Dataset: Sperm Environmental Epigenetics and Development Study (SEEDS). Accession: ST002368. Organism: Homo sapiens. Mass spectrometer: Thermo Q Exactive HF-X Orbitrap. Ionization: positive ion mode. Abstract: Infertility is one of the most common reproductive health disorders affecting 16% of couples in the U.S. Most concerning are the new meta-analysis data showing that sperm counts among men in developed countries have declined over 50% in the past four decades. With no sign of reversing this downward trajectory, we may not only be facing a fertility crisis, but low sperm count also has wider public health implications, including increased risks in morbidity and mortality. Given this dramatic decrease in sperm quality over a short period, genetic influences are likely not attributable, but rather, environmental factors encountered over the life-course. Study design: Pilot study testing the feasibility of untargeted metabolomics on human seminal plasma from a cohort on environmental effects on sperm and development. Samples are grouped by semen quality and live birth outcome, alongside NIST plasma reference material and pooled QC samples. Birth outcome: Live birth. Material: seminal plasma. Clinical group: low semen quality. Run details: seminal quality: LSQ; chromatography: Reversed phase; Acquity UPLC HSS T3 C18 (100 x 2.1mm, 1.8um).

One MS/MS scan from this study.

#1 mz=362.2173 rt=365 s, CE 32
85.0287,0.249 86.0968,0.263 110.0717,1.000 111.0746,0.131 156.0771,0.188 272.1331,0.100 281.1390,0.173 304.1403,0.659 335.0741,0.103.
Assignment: Small ions: 156.0771 C6H10N3O2+, 110.0717 C5H8N3+, 86.0968 C5H12N+, 85.0287 C4H5O2+. Often a marker: 110.0717 (histidine immonium), 86.0968 (leucine or isoleucine immonium); isomers are possible. No confident formula. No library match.
